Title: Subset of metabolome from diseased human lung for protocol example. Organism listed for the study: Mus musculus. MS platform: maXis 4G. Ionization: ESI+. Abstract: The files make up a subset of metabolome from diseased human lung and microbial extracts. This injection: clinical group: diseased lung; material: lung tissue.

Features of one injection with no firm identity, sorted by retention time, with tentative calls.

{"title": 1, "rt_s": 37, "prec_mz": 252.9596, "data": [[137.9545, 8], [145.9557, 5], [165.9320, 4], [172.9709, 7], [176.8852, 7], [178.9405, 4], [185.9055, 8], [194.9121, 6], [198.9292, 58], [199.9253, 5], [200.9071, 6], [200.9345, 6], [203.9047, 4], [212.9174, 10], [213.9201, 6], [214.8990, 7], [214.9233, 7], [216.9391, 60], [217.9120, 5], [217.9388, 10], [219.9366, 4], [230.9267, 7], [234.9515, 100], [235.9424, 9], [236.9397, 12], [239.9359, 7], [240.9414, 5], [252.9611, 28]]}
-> Reads as inorganic or metal-containing ion. Confidence 0.80.

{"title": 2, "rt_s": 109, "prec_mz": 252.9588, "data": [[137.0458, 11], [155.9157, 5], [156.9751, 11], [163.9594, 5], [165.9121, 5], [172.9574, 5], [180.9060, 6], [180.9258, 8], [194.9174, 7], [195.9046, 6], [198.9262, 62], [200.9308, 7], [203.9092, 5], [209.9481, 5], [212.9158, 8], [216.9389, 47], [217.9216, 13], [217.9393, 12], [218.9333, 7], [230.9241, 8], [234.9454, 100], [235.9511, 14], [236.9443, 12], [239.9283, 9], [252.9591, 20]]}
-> Reads as inorganic or metal-containing ion. Confidence 0.80.

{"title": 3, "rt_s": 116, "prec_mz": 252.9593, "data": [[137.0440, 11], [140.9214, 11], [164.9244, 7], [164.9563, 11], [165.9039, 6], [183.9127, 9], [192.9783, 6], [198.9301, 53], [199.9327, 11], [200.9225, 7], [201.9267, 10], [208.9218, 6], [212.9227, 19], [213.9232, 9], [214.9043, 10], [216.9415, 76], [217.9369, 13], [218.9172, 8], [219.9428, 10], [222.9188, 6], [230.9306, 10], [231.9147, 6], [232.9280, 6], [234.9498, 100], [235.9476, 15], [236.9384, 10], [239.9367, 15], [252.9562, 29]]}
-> Reads as inorganic or metal-containing ion. A better scan would help confirm this. Confidence 0.78.

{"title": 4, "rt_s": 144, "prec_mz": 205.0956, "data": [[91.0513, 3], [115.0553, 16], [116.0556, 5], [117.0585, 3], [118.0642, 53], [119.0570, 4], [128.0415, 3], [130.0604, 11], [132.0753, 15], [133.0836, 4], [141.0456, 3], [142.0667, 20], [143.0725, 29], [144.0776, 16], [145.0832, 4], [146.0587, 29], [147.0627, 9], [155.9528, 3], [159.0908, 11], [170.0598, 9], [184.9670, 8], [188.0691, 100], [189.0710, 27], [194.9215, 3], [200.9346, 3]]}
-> Likely formula C11H12N2O2 ([M+H]+, ion C11H13N2O2+). Confidence 0.96.
Ranked candidates for C11H12N2O2 [M+H]+: Tryptophan, NC(Cc1c[nH]c2ccccc12)C(=O)O: 0.30 | none of these: 0.70
Assigned peaks: m/z 115.0553 C9H7+ (C2H6N2O2 lost) | m/z 118.0642 C8H8N+ (C3H5NO2 lost) | m/z 142.0667 C10H8N+ (CH5NO2 lost) | m/z 146.0587 C9H8NO+ (C2H5NO lost) | m/z 159.0908 C10H11N2+ (CH2O2 lost) | m/z 170.0598 C11H8NO+ (H2O + NH3 lost) | m/z 188.0691 C11H10NO2+ (NH3 lost)

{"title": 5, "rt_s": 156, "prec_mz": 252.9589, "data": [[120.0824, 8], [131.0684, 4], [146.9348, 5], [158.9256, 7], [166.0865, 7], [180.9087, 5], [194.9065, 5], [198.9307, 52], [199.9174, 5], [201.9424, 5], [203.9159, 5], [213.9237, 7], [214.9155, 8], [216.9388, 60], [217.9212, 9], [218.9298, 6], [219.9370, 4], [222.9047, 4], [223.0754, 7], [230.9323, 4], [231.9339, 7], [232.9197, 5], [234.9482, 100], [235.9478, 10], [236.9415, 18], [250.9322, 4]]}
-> Reads as inorganic or metal-containing ion. Confidence 0.80.

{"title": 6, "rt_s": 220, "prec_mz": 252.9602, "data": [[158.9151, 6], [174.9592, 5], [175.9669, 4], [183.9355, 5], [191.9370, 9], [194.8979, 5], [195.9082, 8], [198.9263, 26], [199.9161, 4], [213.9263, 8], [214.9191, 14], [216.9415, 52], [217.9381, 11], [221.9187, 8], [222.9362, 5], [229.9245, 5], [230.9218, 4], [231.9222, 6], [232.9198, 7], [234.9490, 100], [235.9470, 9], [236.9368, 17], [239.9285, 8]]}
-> Reads as inorganic or metal-containing ion. Confidence 0.80.

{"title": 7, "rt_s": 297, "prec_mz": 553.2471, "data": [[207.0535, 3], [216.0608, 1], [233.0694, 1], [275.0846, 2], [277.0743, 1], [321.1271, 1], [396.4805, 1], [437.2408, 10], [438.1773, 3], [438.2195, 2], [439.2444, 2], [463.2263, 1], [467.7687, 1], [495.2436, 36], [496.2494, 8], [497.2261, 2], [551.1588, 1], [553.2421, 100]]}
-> Candidate ion formulas, none certain: C28H43O7P2+, score 0.14.

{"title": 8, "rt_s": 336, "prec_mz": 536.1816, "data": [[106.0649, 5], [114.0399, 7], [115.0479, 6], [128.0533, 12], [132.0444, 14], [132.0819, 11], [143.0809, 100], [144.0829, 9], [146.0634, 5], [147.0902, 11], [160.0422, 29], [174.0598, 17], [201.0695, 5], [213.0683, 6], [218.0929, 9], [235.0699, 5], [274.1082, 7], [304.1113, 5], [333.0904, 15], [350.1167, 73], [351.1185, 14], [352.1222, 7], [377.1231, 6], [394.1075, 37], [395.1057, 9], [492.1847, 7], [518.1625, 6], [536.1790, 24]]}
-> Likely CCN1CCN(C(=O)NC(C(=O)NC(C(=O)O)C2NC(C(=O)O)C(C)(C)S2)c2ccccc2)C(=O)C1=O or a close isomer (C23H29N5O8S, [M+H]+). Confidence 0.73.
Ranked candidates for C23H29N5O8S [M+H]+: CCN1CCN(C(=O)NC(C(=O)NC(C(=O)O)C2NC(C(=O)O)C(C)(C)S2)c2ccccc2)C(=O)C1=O: 0.73 | none of these: 0.27
Assigned peaks: m/z 106.0649 C7H8N+ | m/z 128.0533 C6H10NS+ | m/z 132.0444 C8H6NO+ | m/z 132.0819 C9H10N+ | m/z 143.0809 C6H11N2O2+ | m/z 146.0634 C6H12NOS+ | m/z 147.0902 C9H11N2+ | m/z 160.0422 C6H10NO2S+ | m/z 235.0699 C11H11N2O4+ | m/z 492.1847 C22H30N5O6S+ (CO2 lost) | m/z 536.1790 precursor

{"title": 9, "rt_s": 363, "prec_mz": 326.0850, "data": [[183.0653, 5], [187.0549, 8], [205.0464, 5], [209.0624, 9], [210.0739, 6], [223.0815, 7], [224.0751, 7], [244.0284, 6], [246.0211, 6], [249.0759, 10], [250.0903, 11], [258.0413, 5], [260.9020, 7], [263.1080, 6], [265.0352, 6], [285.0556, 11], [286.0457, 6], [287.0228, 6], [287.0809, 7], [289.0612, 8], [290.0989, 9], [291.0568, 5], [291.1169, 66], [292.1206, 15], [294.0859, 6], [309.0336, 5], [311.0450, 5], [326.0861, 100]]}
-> Tentatively Midazolam, Cc1ncc2n1-c1ccc(Cl)cc1C(c1ccccc1F)=NC2 (C18H13ClFN3, [M+H]+). Confidence 0.58.
Ranked candidates for C18H13ClFN3 [M+H]+: Midazolam, Cc1ncc2n1-c1ccc(Cl)cc1C(c1ccccc1F)=NC2: 0.58 | none of these: 0.42
Assigned peaks: m/z 246.0211 C12H6ClFN3+ (C6H8 lost) | m/z 285.0556 C16H11ClFN2+ (C2H3N lost) | m/z 326.0861 precursor

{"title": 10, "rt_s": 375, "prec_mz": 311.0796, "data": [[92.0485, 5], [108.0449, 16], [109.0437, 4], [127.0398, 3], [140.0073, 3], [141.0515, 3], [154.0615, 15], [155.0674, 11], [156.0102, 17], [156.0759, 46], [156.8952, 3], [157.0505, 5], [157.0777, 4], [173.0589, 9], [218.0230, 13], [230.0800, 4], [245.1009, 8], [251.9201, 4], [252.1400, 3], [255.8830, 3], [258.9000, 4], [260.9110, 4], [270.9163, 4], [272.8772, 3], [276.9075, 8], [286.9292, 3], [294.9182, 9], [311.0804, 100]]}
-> Likely Sulfadimethoxine, COc1cc(NS(=O)(=O)c2ccc(N)cc2)nc(OC)n1 (C12H14N4O4S, [M+H]+). A better scan would help confirm this. Confidence 0.74.
Ranked candidates for C12H14N4O4S [M+H]+: Sulfadimethoxine, COc1cc(NS(=O)(=O)c2ccc(N)cc2)nc(OC)n1: 0.74 | sulphamoprine, COc1cc(OC)nc(NS(=O)(=O)c2ccc(N)cc2)n1: 0.08 | Sulfadoxine, COc1ncnc(NS(=O)(=O)c2ccc(N)cc2)c1OC: 0.05 | none of these: 0.13
Assigned peaks: m/z 92.0485 C6H6N+ (piece *c1ccc(N)cc1) | m/z 108.0449 C6H6NO+ | m/z 109.0437 C2H9N2OS+ | m/z 127.0398 C6H7O3+ (C6H8N4OS lost) | m/z 140.0073 C4H2N3O3+ (C8H13NOS lost) | m/z 154.0615 C6H8N3O2+ (piece *Nc1cc(OC)nc(OC)n1) | m/z 156.0102 C6H6NO2S+ (piece *S(=O)(=O)c1ccc(N)cc1) | m/z 156.0759 C6H10N3O2+ (piece *Nc1cc(OC)nc(OC)n1) | m/z 218.0230 C6H8N3O4S+ (piece *S(=O)(=O)Nc1cc(OC)nc(OC)n1) | m/z 245.1009 C12H13N4O2+ (H2O2S lost) | m/z 311.0804 precursor

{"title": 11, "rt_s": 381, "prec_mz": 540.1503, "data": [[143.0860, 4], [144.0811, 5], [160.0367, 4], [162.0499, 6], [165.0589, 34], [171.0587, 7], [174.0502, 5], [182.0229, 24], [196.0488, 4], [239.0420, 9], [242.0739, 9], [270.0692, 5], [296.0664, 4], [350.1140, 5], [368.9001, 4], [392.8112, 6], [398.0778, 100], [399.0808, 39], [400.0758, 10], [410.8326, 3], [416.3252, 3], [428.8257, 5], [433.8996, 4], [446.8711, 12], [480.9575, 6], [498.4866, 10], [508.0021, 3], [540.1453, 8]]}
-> Likely piperacillin, CCN1CCN(C(=O)NC(C(=O)NC2C(=O)N3C2SC(C)(C)C3C(=O)O)c2ccccc2)C(=O)C1=O or a close isomer (C23H27N5O7S, [M+Na]+). Class: Carboxylic acids and derivatives. Confidence 0.81.
Ranked candidates for C23H27N5O7S [M+Na]+: piperacillin, CCN1CCN(C(=O)NC(C(=O)NC2C(=O)N3C2SC(C)(C)C3C(=O)O)c2ccccc2)C(=O)C1=O: 0.81 | none of these: 0.19
Assigned peaks: m/z 143.0860 C11H11+ | m/z 144.0811 C10H10N+ | m/z 165.0589 C6H13O3S+ | m/z 540.1453 precursor

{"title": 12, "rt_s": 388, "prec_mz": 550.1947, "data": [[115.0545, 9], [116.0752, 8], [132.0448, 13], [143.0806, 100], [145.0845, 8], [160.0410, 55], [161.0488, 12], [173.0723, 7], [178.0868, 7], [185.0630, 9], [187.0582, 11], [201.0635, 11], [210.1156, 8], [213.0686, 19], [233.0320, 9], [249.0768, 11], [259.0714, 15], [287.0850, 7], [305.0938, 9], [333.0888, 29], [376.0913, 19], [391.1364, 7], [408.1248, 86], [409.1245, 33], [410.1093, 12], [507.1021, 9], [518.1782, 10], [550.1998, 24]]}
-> Tentative composition C24H32N5O8S+. Confidence 0.60.
Ranked candidates for C24H31N5O8S [M+H]+: CCN1CCN(C(=O)NC(C(=O)NC(C(=O)OC)C2NC(C(=O)O)C(C)(C)S2)c2ccccc2)C(=O)C1=O: 0.14 | CCN1CCN(C(=O)NC(C(=O)NC(C(=O)O)C2NC(C(=O)OC)C(C)(C)S2)c2ccccc2)C(=O)C1=O (in silico): 0.10 | none of these: 0.76
Assigned peaks: m/z 115.0545 C9H7+ | m/z 132.0448 C8H6NO+ | m/z 143.0806 C6H11N2O2+ | m/z 161.0488 C4H9N4OS+ | m/z 178.0868 C10H12NO2+ | m/z 210.1156 C8H20NO3S+ | m/z 550.1998 precursor

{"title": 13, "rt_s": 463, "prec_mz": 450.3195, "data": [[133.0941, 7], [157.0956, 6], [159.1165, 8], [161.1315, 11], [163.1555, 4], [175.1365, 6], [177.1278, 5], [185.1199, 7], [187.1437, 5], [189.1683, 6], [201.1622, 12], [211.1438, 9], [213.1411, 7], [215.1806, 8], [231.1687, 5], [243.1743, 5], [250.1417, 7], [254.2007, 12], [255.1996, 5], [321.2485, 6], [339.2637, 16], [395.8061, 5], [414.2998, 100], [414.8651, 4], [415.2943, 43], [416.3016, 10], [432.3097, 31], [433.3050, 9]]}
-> Likely formula C26H43NO5 ([M+H]+, ion C26H44NO5+). Confidence 0.92.
Ranked candidates for C26H43NO5 [M+H]+: glycodeoxycholic acid, CC(CCC(=O)NCC(=O)O)C1CCC2C3CCC4CC(O)CCC4(C)C3CC(O)C12C: 0.28 | Glycohyodeoxycholic acid, CC(CCC(=O)NCC(=O)O)C1CCC2C3CC(O)C4CC(O)CCC4(C)C3CCC12C: 0.04 | CC(CCC(=O)NCC(=O)O)C1CCC2C3C(O)CC4C(O)CCCC4(C)C3CCC12C: 0.03 | none of these: 0.65
Assigned peaks: m/z 159.1165 C12H15+ | m/z 161.1315 C12H17+ | m/z 177.1278 C12H17O+ | m/z 201.1622 C15H21+ | m/z 215.1806 C16H23+ | m/z 243.1743 C17H23O+ | m/z 250.1417 C14H20NO3+ | m/z 339.2637 C24H35O+ (C2H9NO4 lost) | m/z 414.2998 C26H40NO3+ (2 H2O lost) | m/z 432.3097 C26H42NO4+ (H2O lost)

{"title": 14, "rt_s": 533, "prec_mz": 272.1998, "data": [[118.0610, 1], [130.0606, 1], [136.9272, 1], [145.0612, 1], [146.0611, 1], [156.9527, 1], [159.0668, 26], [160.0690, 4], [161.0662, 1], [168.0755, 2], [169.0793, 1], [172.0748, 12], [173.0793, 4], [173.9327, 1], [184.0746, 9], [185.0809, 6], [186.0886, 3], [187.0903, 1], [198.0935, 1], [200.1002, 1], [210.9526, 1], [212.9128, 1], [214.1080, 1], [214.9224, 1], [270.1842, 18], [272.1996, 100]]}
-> Candidate ion formulas, none certain: C18H26NO+, score 0.82. If right, neutral C18H25NO, [M+H]+.

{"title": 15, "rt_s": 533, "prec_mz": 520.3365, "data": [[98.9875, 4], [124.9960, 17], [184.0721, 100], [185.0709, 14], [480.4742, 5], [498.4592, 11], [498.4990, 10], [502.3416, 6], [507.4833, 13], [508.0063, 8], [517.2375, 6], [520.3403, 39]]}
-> Likely formula C26H50NO7P ([M+H]+, ion C26H51NO7P+). A better scan would help confirm this. Confidence 0.91.

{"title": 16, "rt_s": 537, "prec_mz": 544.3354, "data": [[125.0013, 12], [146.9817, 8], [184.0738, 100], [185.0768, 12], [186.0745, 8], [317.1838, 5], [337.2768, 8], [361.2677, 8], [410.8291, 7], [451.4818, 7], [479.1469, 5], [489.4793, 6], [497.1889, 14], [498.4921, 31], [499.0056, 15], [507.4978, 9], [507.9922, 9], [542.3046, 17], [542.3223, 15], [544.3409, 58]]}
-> Tentatively the lipid LPC 20:4 (C28H50NO7P, [M+H]+). A better scan would help confirm this. Confidence 0.68.
Assigned peaks: m/z 125.0013 C2H6O4P+ | m/z 186.0745 C8H12NO4+ | m/z 317.1838 C16H30O4P+ | m/z 337.2768 C21H37O3+ | m/z 544.3409 precursor

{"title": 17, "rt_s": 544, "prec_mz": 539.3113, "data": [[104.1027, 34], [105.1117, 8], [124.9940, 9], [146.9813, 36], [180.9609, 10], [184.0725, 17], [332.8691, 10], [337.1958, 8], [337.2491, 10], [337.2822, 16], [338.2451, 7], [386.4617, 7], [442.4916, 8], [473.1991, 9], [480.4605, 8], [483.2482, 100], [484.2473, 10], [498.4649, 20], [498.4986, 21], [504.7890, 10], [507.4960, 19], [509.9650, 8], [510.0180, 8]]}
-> Losses from the precursor: C4H8 to 483.2482. Fragments with one fitting formula: 105.1117 C3H13N4+.

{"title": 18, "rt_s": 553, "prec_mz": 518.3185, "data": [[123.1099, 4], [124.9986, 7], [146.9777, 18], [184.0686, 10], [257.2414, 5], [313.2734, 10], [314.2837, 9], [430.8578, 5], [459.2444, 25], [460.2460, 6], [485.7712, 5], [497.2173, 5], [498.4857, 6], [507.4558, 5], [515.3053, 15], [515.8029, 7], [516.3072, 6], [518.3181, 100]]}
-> Composition C24H50NNaO7P+; not identified further. A better scan would help confirm this.

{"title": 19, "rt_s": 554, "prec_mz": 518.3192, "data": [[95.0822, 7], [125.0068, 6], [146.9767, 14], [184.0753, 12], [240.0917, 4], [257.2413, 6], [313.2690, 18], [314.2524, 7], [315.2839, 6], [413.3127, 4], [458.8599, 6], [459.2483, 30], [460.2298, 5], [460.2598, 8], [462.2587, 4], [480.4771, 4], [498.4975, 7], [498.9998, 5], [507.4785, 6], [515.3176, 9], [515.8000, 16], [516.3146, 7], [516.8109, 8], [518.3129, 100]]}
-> Losses from the precursor: C4H8 to 462.2587, C3H9N to 459.2483.
